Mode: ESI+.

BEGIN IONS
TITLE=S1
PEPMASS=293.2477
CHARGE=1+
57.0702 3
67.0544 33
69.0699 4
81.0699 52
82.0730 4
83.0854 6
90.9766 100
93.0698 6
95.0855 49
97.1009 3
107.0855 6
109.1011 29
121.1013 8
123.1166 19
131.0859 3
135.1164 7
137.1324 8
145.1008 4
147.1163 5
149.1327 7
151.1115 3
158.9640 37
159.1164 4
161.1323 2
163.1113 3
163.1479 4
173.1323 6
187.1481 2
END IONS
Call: Ion formula C19H33O2+; adduct and structure open. Estimated probability 1.00. Observed at 475 s.
Peaks:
  67.0544 C5H7+
  69.0699 C5H9+
  81.0699 C6H9+
  83.0854 C6H11+
  93.0698 C7H9+
  95.0855 C7H11+
  107.0855 C8H11+
  109.1011 C8H13+
  121.1013 C9H13+
  123.1166 C9H15+
  135.1164 C10H15+
  137.1324 C10H17+
  147.1163 C11H15+
  149.1327 C11H17+
  159.1164 C12H15+

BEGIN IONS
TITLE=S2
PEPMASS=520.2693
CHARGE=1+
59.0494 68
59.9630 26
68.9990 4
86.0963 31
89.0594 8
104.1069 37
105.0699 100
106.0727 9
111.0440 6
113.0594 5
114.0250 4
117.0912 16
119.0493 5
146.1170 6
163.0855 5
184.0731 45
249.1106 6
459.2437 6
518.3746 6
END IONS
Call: Low-mass fragments fit 117.0912 C6H13O2+, 111.0440 C6H7O2+, 105.0699 C8H9+, 104.1069 C5H14NO+, 89.0594 C4H9O2+, 86.0963 C5H12N+, 59.0494 C3H7O+. Possible markers: 104.1069 (choline). No confident formula. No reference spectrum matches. Observed at 475 s.

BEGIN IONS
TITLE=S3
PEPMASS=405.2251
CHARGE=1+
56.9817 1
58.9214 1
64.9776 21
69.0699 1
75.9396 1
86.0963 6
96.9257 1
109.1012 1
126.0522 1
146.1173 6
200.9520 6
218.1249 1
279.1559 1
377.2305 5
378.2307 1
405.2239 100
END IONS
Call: Mass differences fit CO to 377.2305. Low-mass fragments fit 86.0963 C5H12N+. Possible markers: 86.0963 (leucine or isoleucine immonium). No confident formula. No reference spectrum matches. Observed at 458 s.

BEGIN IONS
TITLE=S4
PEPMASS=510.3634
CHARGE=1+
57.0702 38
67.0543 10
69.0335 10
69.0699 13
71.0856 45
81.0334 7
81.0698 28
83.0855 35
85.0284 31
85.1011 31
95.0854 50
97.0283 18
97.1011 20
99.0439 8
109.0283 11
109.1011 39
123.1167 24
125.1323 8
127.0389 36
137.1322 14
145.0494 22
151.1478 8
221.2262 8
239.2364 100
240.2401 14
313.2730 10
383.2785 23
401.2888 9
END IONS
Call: Tentatively CCCCCCCCCCCCCCCC(=O)OCC1OC(OCC(O)CO)C(O)C(O)C1O or a related isomer (C25H48O9, [M+NH4]+). Estimated probability 0.51. Observed at 467 s.
Peaks:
  57.0702 C4H9+
  67.0543 C5H7+
  69.0335 C4H5O+
  69.0699 C5H9+
  71.0856 C5H11+
  81.0334 C5H5O+
  81.0698 C6H9+
  83.0855 C6H11+
  85.0284 C4H5O2+
  85.1011 C6H13+
  95.0854 C7H11+
  97.0283 C5H5O2+
  97.1011 C7H13+
  99.0439 C5H7O2+
  109.0283 C6H5O2+
  109.1011 C8H13+
  123.1167 C9H15+
  125.1323 C9H17+
  127.0389 C6H7O3+
  137.1322 C10H17+
  145.0494 C6H9O4+
  151.1478 C11H19+
  221.2262 C16H29+
  239.2364 C16H31O+
  313.2730 C19H37O3+
  383.2785 C22H39O5+
  401.2888 C22H41O6+
Ranked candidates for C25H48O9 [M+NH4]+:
  CCCCCCCCCCCCCCCC(=O)OCC1OC(OCC(O)CO)C(O)C(O)C1O (23%)
  not listed (77%)

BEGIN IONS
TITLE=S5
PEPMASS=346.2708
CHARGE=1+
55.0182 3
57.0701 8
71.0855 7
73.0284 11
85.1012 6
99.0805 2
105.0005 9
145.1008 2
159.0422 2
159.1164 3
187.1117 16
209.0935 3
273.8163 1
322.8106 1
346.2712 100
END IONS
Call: Low-mass fragments fit 145.1008 C11H13+, 99.0805 C6H11O+, 85.1012 C6H13+, 73.0284 C3H5O2+, 71.0855 C5H11+, 57.0701 C4H9+, 55.0182 C3H3O+. No confident formula. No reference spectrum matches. Observed at 469 s.

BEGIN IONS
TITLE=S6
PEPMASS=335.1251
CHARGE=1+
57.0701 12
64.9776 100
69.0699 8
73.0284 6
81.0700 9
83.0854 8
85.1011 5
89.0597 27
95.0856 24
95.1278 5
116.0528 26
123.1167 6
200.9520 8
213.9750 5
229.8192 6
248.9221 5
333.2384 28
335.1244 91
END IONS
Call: Low-mass fragments fit 123.1167 C9H15+, 95.0856 C7H11+, 89.0597 C4H9O2+, 85.1011 C6H13+, 83.0854 C6H11+, 81.0700 C6H9+, 73.0284 C3H5O2+, 69.0699 C5H9+, 57.0701 C4H9+. Possible markers: 89.0597 (polyethylene glycol unit). No confident formula. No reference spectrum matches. Observed at 475 s.

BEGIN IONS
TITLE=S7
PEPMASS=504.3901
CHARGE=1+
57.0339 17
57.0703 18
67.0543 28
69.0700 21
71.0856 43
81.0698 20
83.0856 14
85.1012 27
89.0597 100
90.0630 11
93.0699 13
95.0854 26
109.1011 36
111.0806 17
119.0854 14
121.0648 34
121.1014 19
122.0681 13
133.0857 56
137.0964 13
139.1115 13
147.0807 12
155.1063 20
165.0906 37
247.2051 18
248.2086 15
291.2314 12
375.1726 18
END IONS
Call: Candidate ion formulas, none certain: C27H54NO7+ 0.68. Assuming C27H54NO7+: main product ions: 247.2051 C17H27O+, 165.0906 C10H13O2+, 155.1063 C9H15O2+, 147.0807 C10H11O+, 139.1115 C9H15O+, 137.0964 C9H13O+, 121.1014 C9H13+, 121.0648 C8H9O+, 119.0854 C9H11+, 111.0806 C7H11O+, 109.1011 C8H13+, 95.0854 C7H11+, 93.0699 C7H9+, 85.1012 C6H13+, 83.0856 C6H11+, 81.0698 C6H9+, 71.0856 C5H11+, 69.0700 C5H9+, 67.0543 C5H7+, 57.0703 C4H9+, 57.0339 C3H5O+. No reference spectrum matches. Observed at 463 s.

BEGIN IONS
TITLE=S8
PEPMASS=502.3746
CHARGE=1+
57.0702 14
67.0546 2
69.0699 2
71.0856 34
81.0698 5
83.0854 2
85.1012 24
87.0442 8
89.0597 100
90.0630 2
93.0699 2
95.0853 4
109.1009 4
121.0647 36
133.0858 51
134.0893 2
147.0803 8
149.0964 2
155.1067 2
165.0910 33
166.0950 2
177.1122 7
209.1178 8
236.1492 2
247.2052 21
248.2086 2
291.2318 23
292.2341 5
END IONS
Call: Tentatively CCCCCCCCCc1ccc(OCCOCCOCCOCCOCCOCCO)cc1 or a related isomer (C27H48O7, [M+NH4]+). Estimated probability 0.51. Observed at 464 s.
Peaks:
  57.0702 C4H9+
  71.0856 C5H11+
  81.0698 C6H9+
  85.1012 C6H13+
  87.0442 C4H7O2+
  109.1009 C8H13+
  121.0647 C8H9O+
  147.0803 C10H11O+
  165.0910 C10H13O2+
  209.1178 C12H17O3+
  247.2052 C17H27O+
Ranked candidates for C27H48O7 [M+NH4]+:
  CCCCCCC(C)(C)c1ccc(OCCOCCOCCOCCOCCOCCO)cc1 (21%)
  CCCCCCCCCc1ccc(OCCOCCOCCOCCOCCOCCO)cc1 (14%)
  not listed (65%)

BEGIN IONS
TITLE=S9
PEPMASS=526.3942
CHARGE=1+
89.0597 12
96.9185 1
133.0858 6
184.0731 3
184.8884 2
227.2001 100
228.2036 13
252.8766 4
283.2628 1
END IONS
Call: [M+NH4]+ of C26H52O9; probably CCCCCCCCCCCC(=O)OCCOCCOCCOCCOCCOCCOCCO or a near isomer. Estimated probability 0.72. Observed at 455 s.
Peaks:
  89.0597 C4H9O2+
  133.0858 C6H13O3+
  227.2001 C14H27O2+
Ranked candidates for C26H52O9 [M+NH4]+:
  CCCCCCCCCCCC(=O)OCCOCCOCCOCCOCCOCCOCCO (72%)
  not listed (28%)

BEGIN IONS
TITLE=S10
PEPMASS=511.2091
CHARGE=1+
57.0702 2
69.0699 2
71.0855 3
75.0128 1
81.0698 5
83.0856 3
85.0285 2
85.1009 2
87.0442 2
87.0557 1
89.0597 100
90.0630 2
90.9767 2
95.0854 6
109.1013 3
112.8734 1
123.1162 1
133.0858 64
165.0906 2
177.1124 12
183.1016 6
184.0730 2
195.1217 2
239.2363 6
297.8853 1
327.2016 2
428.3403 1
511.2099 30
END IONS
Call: Candidate ion formulas, none certain: C25H36O9P+ 0.51. Top candidate: [M+H]+ of C25H35O9P. Assuming C25H36O9P+: fragment formulas: 239.2363 C16H31O+, 183.1016 C10H15O3+, 177.1124 C8H17O4+, 133.0858 C6H13O3+, 95.0854 C7H11+, 89.0597 C4H9O2+, 81.0698 C6H9+. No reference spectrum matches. Observed at 475 s.

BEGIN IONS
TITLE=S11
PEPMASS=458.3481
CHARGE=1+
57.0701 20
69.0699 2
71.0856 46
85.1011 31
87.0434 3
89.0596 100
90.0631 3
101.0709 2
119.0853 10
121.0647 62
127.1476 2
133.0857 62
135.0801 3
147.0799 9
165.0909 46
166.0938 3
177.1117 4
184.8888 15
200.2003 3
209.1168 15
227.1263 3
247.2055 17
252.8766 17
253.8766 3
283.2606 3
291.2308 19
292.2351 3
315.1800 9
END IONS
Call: Tentatively CCCCCCCCCc1ccc(OCCOCCOCCOCCOCCO)cc1 or a related isomer (C25H44O6, [M+NH4]+). Estimated probability 0.51. Observed at 466 s.
Peaks:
  57.0701 C4H9+
  71.0856 C5H11+
  85.1011 C6H13+
  119.0853 C9H11+
  121.0647 C8H9O+
  147.0799 C10H11O+
  165.0909 C10H13O2+
  209.1168 C12H17O3+
  247.2055 C17H27O+
  315.1800 C16H27O6+
Ranked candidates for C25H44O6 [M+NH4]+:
  CCCCCCC(C)(C)c1ccc(OCCOCCOCCOCCOCCO)cc1 (28%)
  CCCCCCCCCc1ccc(OCCOCCOCCOCCOCCO)cc1 (14%)
  not listed (58%)

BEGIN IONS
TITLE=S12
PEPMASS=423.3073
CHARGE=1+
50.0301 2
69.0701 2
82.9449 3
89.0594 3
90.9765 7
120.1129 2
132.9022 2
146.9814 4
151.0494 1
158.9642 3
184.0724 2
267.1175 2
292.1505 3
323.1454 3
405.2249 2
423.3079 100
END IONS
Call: Low-mass fragments fit 120.1129 C4H14N3O+, 89.0594 C4H9O2+, 69.0701 C5H9+. Possible markers: 89.0594 (polyethylene glycol unit). No confident formula. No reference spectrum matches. Observed at 455 s.

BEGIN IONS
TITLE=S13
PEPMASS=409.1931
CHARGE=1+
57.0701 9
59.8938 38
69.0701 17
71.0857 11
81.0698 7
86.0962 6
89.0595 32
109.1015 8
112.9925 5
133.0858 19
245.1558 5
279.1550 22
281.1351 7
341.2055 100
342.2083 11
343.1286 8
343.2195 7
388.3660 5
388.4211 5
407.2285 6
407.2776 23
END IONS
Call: Low-mass fragments fit 133.0858 C6H13O3+, 109.1015 C8H13+, 89.0595 C4H9O2+, 86.0962 C5H12N+, 81.0698 C6H9+, 71.0857 C5H11+, 69.0701 C5H9+, 57.0701 C4H9+. Possible markers: 133.0858 (polyethylene glycol unit), 89.0595 (polyethylene glycol unit). No confident formula. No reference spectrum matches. Observed at 458 s.

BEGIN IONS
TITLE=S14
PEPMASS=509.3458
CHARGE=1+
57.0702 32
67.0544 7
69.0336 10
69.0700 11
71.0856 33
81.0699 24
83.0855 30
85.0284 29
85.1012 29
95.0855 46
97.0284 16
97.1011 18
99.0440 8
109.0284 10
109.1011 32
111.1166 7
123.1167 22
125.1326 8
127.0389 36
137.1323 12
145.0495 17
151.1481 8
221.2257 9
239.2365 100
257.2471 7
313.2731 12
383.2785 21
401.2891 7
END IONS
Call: Candidate ion formulas, none certain: C29H49O7+ 0.73. Top candidate: [M+H]+ of C29H48O7. Assuming C29H49O7+: fragments: 401.2891 C22H41O6+, 383.2785 C22H39O5+, 313.2731 C19H37O3+, 257.2471 C16H33O2+, 239.2365 C16H31O+, 221.2257 C16H29+, 151.1481 C11H19+, 145.0495 C6H9O4+, 137.1323 C10H17+, 127.0389 C6H7O3+, 125.1326 C9H17+, 123.1167 C9H15+, 111.1166 C8H15+, 109.1011 C8H13+, 109.0284 C6H5O2+, 99.0440 C5H7O2+, 97.1011 C7H13+, 97.0284 C5H5O2+, 95.0855 C7H11+, 85.1012 C6H13+, 85.0284 C4H5O2+, 83.0855 C6H11+, 81.0699 C6H9+, 71.0856 C5H11+, 69.0700 C5H9+, 69.0336 C4H5O+, 67.0544 C5H7+, 57.0702 C4H9+. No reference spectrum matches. Observed at 466 s.

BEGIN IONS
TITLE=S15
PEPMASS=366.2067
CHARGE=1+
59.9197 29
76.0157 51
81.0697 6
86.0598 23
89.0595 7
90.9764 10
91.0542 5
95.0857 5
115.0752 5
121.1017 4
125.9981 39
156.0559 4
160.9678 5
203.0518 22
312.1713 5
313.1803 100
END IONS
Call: Low-mass fragments fit 95.0857 C7H11+, 89.0595 C4H9O2+, 86.0598 C4H8NO+, 81.0697 C6H9+. No confident formula. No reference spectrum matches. Observed at 469 s.

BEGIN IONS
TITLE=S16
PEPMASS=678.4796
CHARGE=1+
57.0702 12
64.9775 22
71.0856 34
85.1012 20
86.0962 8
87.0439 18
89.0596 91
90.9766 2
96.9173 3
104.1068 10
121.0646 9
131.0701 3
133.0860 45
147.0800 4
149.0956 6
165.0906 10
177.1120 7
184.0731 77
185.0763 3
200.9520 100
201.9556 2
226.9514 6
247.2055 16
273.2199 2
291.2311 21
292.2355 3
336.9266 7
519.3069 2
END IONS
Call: Low-mass fragments fit 133.0860 C6H13O3+, 104.1068 C5H14NO+, 89.0596 C4H9O2+, 87.0439 C4H7O2+, 86.0962 C5H12N+, 85.1012 C6H13+, 71.0856 C5H11+, 57.0702 C4H9+. Possible markers: 133.0860 (polyethylene glycol unit), 89.0596 (polyethylene glycol unit). No confident formula. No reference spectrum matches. Observed at 461 s.

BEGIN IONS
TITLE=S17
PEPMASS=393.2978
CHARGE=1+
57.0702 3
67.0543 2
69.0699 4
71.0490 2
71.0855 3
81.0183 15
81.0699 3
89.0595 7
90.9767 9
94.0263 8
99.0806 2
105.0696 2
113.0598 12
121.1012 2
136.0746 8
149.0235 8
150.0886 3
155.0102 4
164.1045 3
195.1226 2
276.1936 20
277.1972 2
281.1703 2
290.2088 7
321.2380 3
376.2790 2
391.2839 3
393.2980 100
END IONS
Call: Ion formula probably C22H42NaO4+. The call may need more than this one scan. Estimated probability 0.66. Observed at 478 s.
Peaks:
  57.0702 C4H9+
  67.0543 C5H7+
  69.0699 C5H9+
  71.0490 C4H7O+
  71.0855 C5H11+
  81.0183 CH5O4+
  81.0699 C6H9+
  99.0806 C6H11O+
  105.0696 C8H9+
  113.0598 C6H9O2+
  121.1012 C9H13+
  321.2380 C18H34NaO3+ (C4H8O lost)
  393.2980 precursor
Ranked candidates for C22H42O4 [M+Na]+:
  Di(2-ethylhexyl) adipate, CCCCC(CC)COC(=O)CCCCC(=O)OCC(CC)CCCC (41%)
  Dioctyl adipate, CCCCCCCCOC(=O)CCCCC(=O)OCCCCCCCC (9%)
  not listed (50%)

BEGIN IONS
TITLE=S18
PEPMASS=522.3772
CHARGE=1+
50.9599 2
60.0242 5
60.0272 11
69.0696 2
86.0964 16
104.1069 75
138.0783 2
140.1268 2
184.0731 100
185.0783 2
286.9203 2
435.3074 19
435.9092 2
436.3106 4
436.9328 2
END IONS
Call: Low-mass fragments fit 104.1069 C5H14NO+, 86.0964 C5H12N+. Possible markers: 104.1069 (choline). No confident formula. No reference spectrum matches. Observed at 464 s.

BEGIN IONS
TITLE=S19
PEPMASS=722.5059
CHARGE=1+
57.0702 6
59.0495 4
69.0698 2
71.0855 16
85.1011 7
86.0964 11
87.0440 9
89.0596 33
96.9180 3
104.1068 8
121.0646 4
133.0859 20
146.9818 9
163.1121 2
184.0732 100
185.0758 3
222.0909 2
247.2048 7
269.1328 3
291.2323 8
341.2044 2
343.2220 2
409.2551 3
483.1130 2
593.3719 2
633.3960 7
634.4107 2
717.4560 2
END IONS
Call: Low-mass fragments fit 133.0859 C6H13O3+, 104.1068 C5H14NO+, 89.0596 C4H9O2+, 87.0440 C4H7O2+, 86.0964 C5H12N+, 85.1011 C6H13+, 71.0855 C5H11+, 57.0702 C4H9+. Possible markers: 133.0859 (polyethylene glycol unit), 89.0596 (polyethylene glycol unit). No confident formula. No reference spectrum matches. Observed at 461 s.

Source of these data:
The study covers: Aspergillus, Cladosporium
Mass spectrometer: Q Exactive Plus
Preparation in this study: Fungal cultures extracted with chloroform:methanol; LC-MS/MS on a Q Exactive Plus.
This injection: extract: chloroform:methanol; method: Q Exactive Plus
Title: Molecular Networking of coculture Aspergillus spp. NCA257, NCA276 and Cladosporium sp. NCA273
Repository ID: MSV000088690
